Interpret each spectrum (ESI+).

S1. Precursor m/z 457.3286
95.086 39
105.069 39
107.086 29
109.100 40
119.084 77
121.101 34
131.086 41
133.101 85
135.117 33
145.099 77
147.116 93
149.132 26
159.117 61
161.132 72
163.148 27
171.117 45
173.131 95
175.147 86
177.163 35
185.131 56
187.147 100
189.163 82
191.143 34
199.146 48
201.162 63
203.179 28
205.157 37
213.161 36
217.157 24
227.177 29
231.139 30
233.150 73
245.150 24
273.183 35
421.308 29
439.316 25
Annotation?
Likely formula C29H44O4 ([M+H]+, ion C29H45O4+). (p = 0.85). tR 5.4 min.
Structure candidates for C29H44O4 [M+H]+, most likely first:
- 30-Norhederagenin, C=C1CCC2(C(=O)O)CCC3(C)C(=CCC4C5(C)CCC(O)C(C)(CO)C5CCC43C)C2C1 (17%)
- other (83%)
Fragment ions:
- 421.308 = C29H41O2+
- 273.183 = C18H25O2+
- 217.157 = C15H21O+
- 203.179 = C15H23+
- 191.143 = C13H19O+
- 189.163 = C14H21+
- 177.163 = C13H21+
- 175.147 = C13H19+
- 171.117 = C13H15+
- 163.148 = C12H19+
- 161.132 = C12H17+
- 159.117 = C12H15+
- 149.132 = C11H17+
- 147.116 = C11H15+
- 135.117 = C10H15+
- 133.101 = C10H13+
- 131.086 = C10H11+
- 121.101 = C9H13+
- 119.084 = C9H11+
- 109.100 = C8H13+
- 107.086 = C8H11+
- 105.069 = C8H9+

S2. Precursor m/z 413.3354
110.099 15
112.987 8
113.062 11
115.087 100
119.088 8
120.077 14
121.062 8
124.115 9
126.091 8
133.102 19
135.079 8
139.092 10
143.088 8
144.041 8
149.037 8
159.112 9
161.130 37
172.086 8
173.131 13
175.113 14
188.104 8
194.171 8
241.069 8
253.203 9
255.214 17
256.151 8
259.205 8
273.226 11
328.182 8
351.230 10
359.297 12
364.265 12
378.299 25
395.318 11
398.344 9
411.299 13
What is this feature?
Ion formula probably C23H45N2O4+. This scan alone may not settle the call. tR 5.2 min.

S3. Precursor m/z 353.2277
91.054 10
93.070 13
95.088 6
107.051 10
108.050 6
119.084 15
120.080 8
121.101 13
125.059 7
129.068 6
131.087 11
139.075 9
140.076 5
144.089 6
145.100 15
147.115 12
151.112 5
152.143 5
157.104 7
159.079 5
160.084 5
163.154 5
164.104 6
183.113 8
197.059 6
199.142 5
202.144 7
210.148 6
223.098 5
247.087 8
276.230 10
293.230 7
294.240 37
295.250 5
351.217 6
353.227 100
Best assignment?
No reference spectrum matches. No formula scored well. By mass alone: 152.143 C10H18N+, 121.101 C9H13+, 120.080 C8H10N+, 93.070 C7H9+, 91.054 C7H7+. tR 4.7 min.

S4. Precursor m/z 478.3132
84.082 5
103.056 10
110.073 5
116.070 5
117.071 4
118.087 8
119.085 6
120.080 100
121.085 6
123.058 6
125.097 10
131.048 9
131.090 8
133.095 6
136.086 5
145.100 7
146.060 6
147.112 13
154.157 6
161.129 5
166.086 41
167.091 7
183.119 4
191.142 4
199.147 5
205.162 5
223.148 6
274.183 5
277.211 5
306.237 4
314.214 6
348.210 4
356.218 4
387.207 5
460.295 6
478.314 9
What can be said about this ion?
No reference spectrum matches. No formula scored well. By mass alone: 147.112 C6H15N2O2+, 145.100 C11H13+, 125.097 C8H13O+, 120.080 C8H10N+, 119.085 C9H11+, 118.087 C5H12NO2+. tR 4.7 min.

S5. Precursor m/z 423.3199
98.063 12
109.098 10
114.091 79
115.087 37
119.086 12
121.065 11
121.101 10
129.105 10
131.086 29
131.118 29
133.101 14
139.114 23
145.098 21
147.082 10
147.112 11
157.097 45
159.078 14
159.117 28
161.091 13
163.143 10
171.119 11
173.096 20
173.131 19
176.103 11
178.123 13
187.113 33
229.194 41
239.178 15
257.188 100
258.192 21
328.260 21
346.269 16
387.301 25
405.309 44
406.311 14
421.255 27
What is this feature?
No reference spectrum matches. No formula scored well. Neutral losses: H2O to 405.309. By mass alone: 163.143 C7H19N2O2+, 159.117 C12H15+, 147.112 C6H15N2O2+, 133.101 C10H13+, 131.118 C6H15N2O+, 131.086 C10H11+, 121.101 C9H13+, 121.065 C8H9O+, 115.087 C5H11N2O+. tR 5.2 min.

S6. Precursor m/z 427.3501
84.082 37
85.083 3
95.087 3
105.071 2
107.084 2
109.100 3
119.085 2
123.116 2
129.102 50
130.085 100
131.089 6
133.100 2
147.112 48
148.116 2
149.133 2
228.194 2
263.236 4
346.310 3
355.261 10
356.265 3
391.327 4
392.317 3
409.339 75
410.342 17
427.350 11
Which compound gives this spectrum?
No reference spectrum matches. No formula scored well. Neutral losses: H2O to 409.339. By mass alone: 147.112 C6H15N2O2+, 129.102 C6H13N2O+. tR 5.2 min.

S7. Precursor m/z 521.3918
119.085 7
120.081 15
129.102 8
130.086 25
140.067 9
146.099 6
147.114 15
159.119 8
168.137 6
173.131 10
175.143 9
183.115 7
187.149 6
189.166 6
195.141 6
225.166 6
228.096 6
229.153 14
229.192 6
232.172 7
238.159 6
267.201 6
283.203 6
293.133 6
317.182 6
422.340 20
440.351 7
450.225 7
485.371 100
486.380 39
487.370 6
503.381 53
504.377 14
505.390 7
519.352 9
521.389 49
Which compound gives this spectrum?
Ion formula probably C30H53N2O5+. Class: Steroids and steroid derivatives. (p = 0.66). tR 4.9 min.
Structure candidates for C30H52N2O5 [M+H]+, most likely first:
- Lys-CDCA, CC(CCC(=O)NC(CCCCN)C(=O)O)C1CCC2C3C(O)CC4CC(O)CCC4(C)C3CCC12C (7%)
- CC(CCC(=O)NCCCCC(N)C(=O)O)C1CCC2C3C(O)CC4CC(O)CCC4(C)C3CCC12C (in silico) (4%)
- other (89%)
Fragment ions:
- 521.389 = precursor
- 503.381 = C30H51N2O4+
- 486.380 = C30H50N2O3+•
- 485.371 = C30H49N2O3+
- 440.351 = C29H46NO2+
- 422.340 = C29H44NO+
- 238.159 = C17H20N+
- 229.192 = C12H25N2O2+
- 229.153 = C11H21N2O3+
- 175.143 = C8H19N2O2+
- 173.131 = C13H17+
- 130.086 = C6H12NO2+
- 129.102 = C6H13N2O+
- 120.081 = C8H10N+
- 119.085 = C9H11+

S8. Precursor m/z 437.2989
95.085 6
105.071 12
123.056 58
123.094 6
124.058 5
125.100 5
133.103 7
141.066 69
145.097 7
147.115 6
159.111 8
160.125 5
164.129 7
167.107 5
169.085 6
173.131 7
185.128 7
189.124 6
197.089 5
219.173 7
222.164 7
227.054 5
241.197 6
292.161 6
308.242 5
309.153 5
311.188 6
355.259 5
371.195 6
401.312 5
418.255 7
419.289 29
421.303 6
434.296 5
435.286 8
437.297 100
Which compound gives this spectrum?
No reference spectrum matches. No formula scored well. Neutral losses: H2O to 419.289. By mass alone: 145.097 C6H13N2O2+, 95.085 C7H11+. tR 5.0 min.

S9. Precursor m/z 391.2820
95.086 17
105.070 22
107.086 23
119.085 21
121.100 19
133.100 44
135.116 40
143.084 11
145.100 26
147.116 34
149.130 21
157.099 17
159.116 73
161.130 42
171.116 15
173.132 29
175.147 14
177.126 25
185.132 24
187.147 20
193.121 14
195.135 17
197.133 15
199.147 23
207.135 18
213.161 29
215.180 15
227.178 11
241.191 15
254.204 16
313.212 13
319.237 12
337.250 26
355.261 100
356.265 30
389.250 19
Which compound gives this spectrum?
Likely formula C24H38O4 ([M+H]+, ion C24H39O4+). (p = 0.80). tR 4.8 min.
Structure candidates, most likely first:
- CC(CCC(=O)O)C1CCC2C3CC(=O)C4CC(O)CCC4(C)C3CCC12C as [M+H]+ (16%)
- 3beta,7beta-Dihydroxychol-5-en-24-oic Acid, CC(CCC(=O)O)C1CCC2C3C(O)C=C4CC(O)CCC4(C)C3CCC12C as [M+H]+ (6%)
- Muricholic acid, CC(CCC(=O)O)C1CCC2C3C(O)C(O)C4CC(O)CCC4(C)C3CCC12C as [M+H-H2O]+ (4%)
- 12alpha-hydroxy-3-oxo-5beta-cholan-24-oate, CC(CCC(=O)O)C1CCC2C3CCC4CC(=O)CCC4(C)C3CC(O)C12C as [M+H]+ (4%)
- other (70%)
Fragment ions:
- 254.204 = C19H26+•
- 227.178 = C17H23+
- 215.180 = C16H23+
- 199.147 = C15H19+
- 197.133 = C15H17+
- 193.121 = C12H17O2+
- 187.147 = C14H19+
- 185.132 = C14H17+
- 177.126 = C12H17O+
- 173.132 = C13H17+
- 171.116 = C13H15+
- 159.116 = C12H15+
- 147.116 = C11H15+
- 145.100 = C11H13+
- 135.116 = C10H15+
- 133.100 = C10H13+
- 121.100 = C9H13+
- 119.085 = C9H11+
- 107.086 = C8H11+
- 105.070 = C8H9+
- 95.086 = C7H11+

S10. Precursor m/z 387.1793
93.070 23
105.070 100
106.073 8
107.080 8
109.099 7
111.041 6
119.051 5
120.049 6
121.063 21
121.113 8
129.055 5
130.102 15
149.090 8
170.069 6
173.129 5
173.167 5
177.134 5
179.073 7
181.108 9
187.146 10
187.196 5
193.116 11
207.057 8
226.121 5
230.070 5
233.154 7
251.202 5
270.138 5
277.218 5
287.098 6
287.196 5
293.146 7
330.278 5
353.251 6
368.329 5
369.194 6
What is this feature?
[M+H]+ of C22H26O6; a weak lead is Cc1ccc(C2OC3COC(c4ccc(C)cc4)OC3C(C(O)CO)O2)cc1 or something close to it. (p = 0.50). tR 5.2 min.
Structure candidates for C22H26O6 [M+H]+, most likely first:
- Cc1ccc(C2OC3COC(c4ccc(C)cc4)OC3C(C(O)CO)O2)cc1 (40%)
- Cc1cccc(C2OC3COC(c4cccc(C)c4)OC3C(C(O)CO)O2)c1 (9%)
- Cc1ccc(C2OC3COC(c4ccccc4C)OC3C(C(O)CO)O2)cc1 (8%)
- Cc1ccccc1C1OC2COC(c3ccccc3C)OC2C(C(O)CO)O1 (4%)
- other (39%)
Fragment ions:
- 233.154 = C15H21O2+
- 129.055 = C6H9O3+
- 105.070 = C8H9+
- 93.070 = C7H9+

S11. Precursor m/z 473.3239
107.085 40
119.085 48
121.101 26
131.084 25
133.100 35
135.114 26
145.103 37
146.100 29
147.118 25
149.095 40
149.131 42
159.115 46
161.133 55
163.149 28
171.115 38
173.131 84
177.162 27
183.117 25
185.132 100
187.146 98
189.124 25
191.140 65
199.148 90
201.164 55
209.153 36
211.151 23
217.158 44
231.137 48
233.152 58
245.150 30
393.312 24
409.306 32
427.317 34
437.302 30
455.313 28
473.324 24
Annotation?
Likely formula C29H44O5 ([M+H]+, ion C29H45O5+). tR 5.2 min.

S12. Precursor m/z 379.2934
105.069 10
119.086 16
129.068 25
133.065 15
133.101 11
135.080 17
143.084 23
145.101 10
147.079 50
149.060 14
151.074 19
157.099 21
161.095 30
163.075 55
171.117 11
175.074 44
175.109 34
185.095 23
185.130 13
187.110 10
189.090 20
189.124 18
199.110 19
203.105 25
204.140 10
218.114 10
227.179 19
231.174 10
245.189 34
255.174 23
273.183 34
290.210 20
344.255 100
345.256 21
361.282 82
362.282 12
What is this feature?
Ion formula probably C22H39N2O3+. This scan alone may not settle the call. tR 4.8 min.

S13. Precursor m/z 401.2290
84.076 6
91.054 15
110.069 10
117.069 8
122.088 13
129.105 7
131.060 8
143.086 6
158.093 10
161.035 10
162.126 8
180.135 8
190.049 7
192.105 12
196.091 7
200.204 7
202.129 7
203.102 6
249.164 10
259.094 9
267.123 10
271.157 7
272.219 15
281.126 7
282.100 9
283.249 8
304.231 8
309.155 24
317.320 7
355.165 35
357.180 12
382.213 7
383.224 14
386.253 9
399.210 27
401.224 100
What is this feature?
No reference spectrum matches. No formula scored well. By mass alone: 143.086 C11H11+, 131.060 C8H7N2+, 117.069 C9H9+, 91.054 C7H7+. tR 5.1 min.

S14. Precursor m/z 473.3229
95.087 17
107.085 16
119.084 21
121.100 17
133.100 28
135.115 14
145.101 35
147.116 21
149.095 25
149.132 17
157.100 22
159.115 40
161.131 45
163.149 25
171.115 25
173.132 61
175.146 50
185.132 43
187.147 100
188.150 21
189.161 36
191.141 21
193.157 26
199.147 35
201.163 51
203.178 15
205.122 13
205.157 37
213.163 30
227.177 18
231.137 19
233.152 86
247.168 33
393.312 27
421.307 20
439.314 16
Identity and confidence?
Composition C29H45O5+; not identified further. This scan alone may not settle the call. tR 5.3 min.

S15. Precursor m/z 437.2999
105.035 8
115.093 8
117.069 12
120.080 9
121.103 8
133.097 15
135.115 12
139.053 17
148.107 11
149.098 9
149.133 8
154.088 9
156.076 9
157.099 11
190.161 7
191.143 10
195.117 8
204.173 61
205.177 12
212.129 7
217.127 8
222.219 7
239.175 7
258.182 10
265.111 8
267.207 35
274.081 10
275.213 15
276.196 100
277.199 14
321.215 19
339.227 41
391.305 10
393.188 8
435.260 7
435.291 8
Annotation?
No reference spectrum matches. No formula scored well. By mass alone: 156.076 C6H10N3O2+, 149.133 C11H17+, 148.107 C5H14N3O2+, 133.097 C5H13N2O2+, 120.080 C8H10N+, 117.069 C9H9+. tR 5.2 min.

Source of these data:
Source: Mus musculus
Instrument: impact
Method: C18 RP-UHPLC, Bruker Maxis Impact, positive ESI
Extract: methanol-water (1:1)
Health: healthy
Material: caecum tissue
Data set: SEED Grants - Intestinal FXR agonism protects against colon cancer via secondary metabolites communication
Keywords: SEED Grants, Mouse, GNPS, Metabolomics
Accession: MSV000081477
